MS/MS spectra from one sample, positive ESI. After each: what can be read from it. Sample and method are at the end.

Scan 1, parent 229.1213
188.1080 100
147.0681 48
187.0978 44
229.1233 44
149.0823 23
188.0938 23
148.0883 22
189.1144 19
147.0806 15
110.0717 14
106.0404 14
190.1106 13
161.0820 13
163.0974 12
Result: Low-mass fragments fit 149.0823 C7H9N4+, 147.0806 C10H11O+, 110.0717 C5H8N3+, 106.0404 C5H4N3+. Formula: undetermined. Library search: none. Eluted at 6.8 min.

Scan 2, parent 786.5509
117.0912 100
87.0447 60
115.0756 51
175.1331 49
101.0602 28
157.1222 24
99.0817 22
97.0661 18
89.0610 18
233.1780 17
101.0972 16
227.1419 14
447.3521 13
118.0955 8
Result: Low-mass fragments fit 117.0912 C6H13O2+, 115.0756 C6H11O2+, 101.0602 C5H9O2+, 87.0447 C4H7O2+. Formula: undetermined. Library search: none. Eluted at 6.8 min.

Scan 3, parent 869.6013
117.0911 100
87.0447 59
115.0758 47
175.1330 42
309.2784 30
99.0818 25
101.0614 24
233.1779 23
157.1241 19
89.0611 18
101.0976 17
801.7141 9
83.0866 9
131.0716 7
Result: Low-mass fragments fit 117.0911 C6H13O2+, 115.0758 C6H11O2+, 87.0447 C4H7O2+. Formula: undetermined. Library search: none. Eluted at 7.0 min.

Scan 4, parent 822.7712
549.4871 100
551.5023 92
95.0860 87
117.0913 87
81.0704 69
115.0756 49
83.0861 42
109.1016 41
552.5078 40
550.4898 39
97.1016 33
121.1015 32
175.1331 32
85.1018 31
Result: Low-mass fragments fit 121.1015 C9H13+, 117.0913 C6H13O2+, 115.0756 C6H11O2+, 109.1016 C8H13+, 97.1016 C7H13+, 95.0860 C7H11+, 85.1018 C6H13+, 83.0861 C6H11+, 81.0704 C6H9+. Formula: undetermined. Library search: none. Eluted at 7.1 min.

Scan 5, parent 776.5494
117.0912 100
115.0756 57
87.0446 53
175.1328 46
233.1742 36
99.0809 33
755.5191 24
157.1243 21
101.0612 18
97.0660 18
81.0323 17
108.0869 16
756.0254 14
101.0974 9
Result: Low-mass fragments fit 117.0912 C6H13O2+, 115.0756 C6H11O2+, 99.0809 C6H11O+, 87.0446 C4H7O2+. Formula: undetermined. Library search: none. Eluted at 7.1 min.

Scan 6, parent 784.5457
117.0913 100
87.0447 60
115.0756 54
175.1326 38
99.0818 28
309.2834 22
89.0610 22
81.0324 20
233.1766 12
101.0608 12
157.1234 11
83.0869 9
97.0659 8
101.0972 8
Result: Low-mass fragments fit 117.0913 C6H13O2+, 115.0756 C6H11O2+, 87.0447 C4H7O2+. Formula: undetermined. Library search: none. Eluted at 7.4 min.

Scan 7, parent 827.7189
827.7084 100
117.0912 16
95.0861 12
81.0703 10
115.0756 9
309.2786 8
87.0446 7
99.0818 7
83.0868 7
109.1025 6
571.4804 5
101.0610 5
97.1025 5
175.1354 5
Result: Low-mass fragments fit 117.0912 C6H13O2+, 115.0756 C6H11O2+, 95.0861 C7H11+, 87.0446 C4H7O2+, 81.0703 C6H9+. Formula: undetermined. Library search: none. Eluted at 7.5 min.

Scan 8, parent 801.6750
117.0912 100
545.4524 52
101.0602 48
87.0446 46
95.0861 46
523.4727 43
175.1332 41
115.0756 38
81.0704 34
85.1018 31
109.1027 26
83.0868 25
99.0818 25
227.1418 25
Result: Low-mass fragments fit 117.0912 C6H13O2+, 115.0756 C6H11O2+, 101.0602 C5H9O2+, 95.0861 C7H11+, 87.0446 C4H7O2+, 85.1018 C6H13+, 81.0704 C6H9+. Formula: undetermined. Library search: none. Eluted at 7.6 min.

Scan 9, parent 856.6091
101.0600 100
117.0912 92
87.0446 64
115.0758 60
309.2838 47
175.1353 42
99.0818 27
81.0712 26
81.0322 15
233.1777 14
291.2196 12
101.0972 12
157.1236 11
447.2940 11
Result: Low-mass fragments fit 117.0912 C6H13O2+, 115.0758 C6H11O2+, 101.0600 C5H9O2+, 87.0446 C4H7O2+. Formula: undetermined. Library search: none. Eluted at 7.6 min.

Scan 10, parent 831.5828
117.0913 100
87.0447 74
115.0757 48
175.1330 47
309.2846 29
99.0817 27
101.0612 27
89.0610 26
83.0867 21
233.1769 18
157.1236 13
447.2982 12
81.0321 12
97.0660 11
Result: Low-mass fragments fit 117.0913 C6H13O2+, 115.0757 C6H11O2+, 87.0447 C4H7O2+. Formula: undetermined. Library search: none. Eluted at 7.7 min.

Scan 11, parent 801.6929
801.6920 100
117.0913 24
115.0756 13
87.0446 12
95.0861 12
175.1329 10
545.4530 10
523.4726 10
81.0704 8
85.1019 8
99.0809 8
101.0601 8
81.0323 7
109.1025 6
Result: Ion formula probably C49H94NaO6+. Eluted at 7.7 min.
Peak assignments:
- 81.0323: C3H6NaO+
- 81.0704: C6H9+
- 85.1019: C6H13+
- 87.0446: C4H7O2+
- 95.0861: C7H11+
- 99.0809: C6H11O+
- 101.0601: C5H9O2+
- 109.1025: C8H13+
- 115.0756: C6H11O2+
- 117.0913: C6H13O2+
- 175.1329: C9H19O3+
- 801.6920: precursor

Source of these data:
Listed for the study as a whole: Homo sapiens, environmental samples
Acquired on: Orbitrap (Q-Exactive)
Study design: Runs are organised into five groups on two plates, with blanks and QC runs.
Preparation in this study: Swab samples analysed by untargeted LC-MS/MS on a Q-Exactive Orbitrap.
Run details: material: swab
